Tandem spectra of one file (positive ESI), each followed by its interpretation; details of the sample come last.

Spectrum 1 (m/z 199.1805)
55.055:14[C4H7+] 57.070:6[C4H9+] 71.086:11[C5H11+] 72.045:7[C3H6NO+] 74.097:100[C4H12N+] 83.086:13[C6H11+] 88.113:27[C5H14N+] 93.070:6[C7H9+] 100.076:40[C5H10NO+] 100.112:46[C6H14N+] 119.086:7 121.102:14[C9H13+] 123.081:5 126.092:5[C7H12NO+] 128.951:7 141.115:58 143.086:15 146.961:5 154.122:9[C9H16NO+] 156.094:6 157.102:10 170.154:24[C10H20NO+] 171.081:9 171.116:17 171.157:21 182.154:32[C11H20NO+] 184.088:6 199.181:97[C11H23N2O+ (precursor)]
Interpretation: C11H23N2O+; most likely C11H22N2O as [M+H]+. No structure assigned. (p = 0.82). tR 5.2 min.

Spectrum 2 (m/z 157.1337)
53.940:6 69.070:20[C5H9+] 72.045:79[C3H6NO+] 74.932:4 74.938:7 92.949:2 97.065:2 112.076:100[C6H10NO+] 115.964:13 125.003:2 126.956:5 129.070:7 133.950:2 133.975:7 142.078:23 144.966:4 151.961:2 157.133:13[C8H17N2O+ (precursor)]
Interpretation: Tentative composition C8H17N2O+. The call may need more than this one scan. (p = 0.83). tR 4.6 min.
Candidates for C8H16N2O [M+H]+, with the chance of each: N,N-dimethylpiperidine-1-carboxamide, CN(C)C(=O)N1CCCCC1 31%; not listed 69%

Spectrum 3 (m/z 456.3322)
57.071:11[C4H9+] 74.097:100[C4H12N+] 81.070:5[C6H9+] 220.891:14
Interpretation: Tentative composition C25H46NO6+. (p = 0.71). tR 9.2 min.

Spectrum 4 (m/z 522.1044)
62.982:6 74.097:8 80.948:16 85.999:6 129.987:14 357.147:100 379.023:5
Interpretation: By mass alone: 74.097 C4H12N+. Ranked ion formulas (unconfirmed): C24H22ClN3NaO7+, score 0.13. tR 12.0 min.

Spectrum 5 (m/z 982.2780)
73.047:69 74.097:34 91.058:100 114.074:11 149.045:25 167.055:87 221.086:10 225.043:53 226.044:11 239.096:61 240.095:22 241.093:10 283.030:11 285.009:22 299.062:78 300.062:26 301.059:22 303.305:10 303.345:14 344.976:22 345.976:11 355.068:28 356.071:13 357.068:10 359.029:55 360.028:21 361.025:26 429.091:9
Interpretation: Likely siloxane background ion. (p = 0.95). tR 11.1 min.

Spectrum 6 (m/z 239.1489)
57.070:4 67.004:3 80.948:3 81.070:4 89.060:100[C4H9O2+ from *CCOCCO] 95.086:4[C7H11+] 107.070:3 113.095:3 133.086:21[C6H13O3+ from *CCOCCOCCO]
Interpretation: [M+H]+ of C10H22O6, probably pentaethylene glycol, OCCOCCOCCOCCOCCO. (p = 0.89). tR 10.7 min.
Candidates for C10H22O6 [M+H]+, with the chance of each: pentaethylene glycol, OCCOCCOCCOCCOCCO 89%; not listed 11%

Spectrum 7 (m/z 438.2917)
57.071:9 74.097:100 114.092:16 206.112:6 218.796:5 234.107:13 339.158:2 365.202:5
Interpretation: By mass alone: 114.092 C6H12NO+, 74.097 C4H12N+. tR 5.5 min.

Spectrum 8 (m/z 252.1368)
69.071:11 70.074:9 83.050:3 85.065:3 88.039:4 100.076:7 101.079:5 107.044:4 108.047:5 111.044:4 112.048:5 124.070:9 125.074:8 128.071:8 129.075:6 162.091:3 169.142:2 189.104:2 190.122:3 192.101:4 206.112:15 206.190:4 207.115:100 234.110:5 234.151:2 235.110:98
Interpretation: Neutral losses: NH3 to 235.110, CH3NO to 207.115. By mass alone: 100.076 C5H10NO+, 69.071 C5H9+. tR 4.0 min.

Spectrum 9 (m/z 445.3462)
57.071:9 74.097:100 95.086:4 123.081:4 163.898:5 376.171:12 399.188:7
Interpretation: By mass alone: 74.097 C4H12N+. Ranked ion formulas (unconfirmed): C24H49N2O3S+, score 0.18. tR 9.9 min.

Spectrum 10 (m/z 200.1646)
55.935:5 71.050:53[C4H7O+] 71.086:6[C5H11+] 74.097:3 88.113:100[C5H14N+] 88.969:2 98.060:9[C5H8NO+] 112.076:9[C6H10NO+] 113.060:2 126.128:17[C8H16N+] 128.951:15 135.945:6 146.962:10 153.956:4 158.961:4 168.138:9[C10H18NO+] 171.958:4 176.972:3 200.165:73[C11H22NO2+ (precursor)]
Interpretation: C11H22NO2+; most likely C11H21NO2 as [M+H]+. No structure assigned. (p = 0.90). tR 6.5 min.

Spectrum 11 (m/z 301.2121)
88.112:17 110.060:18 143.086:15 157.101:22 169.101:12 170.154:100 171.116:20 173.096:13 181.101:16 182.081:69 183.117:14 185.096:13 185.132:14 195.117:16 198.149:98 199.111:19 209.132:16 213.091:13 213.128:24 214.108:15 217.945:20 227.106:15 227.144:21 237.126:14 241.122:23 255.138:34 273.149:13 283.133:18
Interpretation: C15H29N2O4+; most likely C15H28N2O4 as [M+H]+. No structure assigned. tR 5.2 min.

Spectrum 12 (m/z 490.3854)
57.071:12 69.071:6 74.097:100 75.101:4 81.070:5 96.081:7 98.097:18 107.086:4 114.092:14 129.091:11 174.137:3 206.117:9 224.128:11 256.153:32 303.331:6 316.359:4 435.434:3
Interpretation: By mass alone: 114.092 C6H12NO+, 98.097 C6H12N+, 96.081 C6H10N+, 74.097 C4H12N+. tR 6.0 min.

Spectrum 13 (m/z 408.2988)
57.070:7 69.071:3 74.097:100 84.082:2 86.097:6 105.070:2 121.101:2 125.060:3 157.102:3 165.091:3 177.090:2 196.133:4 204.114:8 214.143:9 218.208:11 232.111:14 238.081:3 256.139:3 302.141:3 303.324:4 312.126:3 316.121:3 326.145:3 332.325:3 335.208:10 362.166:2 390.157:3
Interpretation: By mass alone: 86.097 C5H12N+, 74.097 C4H12N+, 57.070 C4H9+. tR 4.9 min.

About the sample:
Source given for the study: environmental samples
Mass spectrometer: Q Exactive HF
Preparation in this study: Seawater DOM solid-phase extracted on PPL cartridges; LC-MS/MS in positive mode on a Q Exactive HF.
Extract: PPL solid-phase extraction
Setting: incubation experiment E3
Method: LC-MS/MS positive mode, Q Exactive HF
Material: seawater dissolved organic matter
Title: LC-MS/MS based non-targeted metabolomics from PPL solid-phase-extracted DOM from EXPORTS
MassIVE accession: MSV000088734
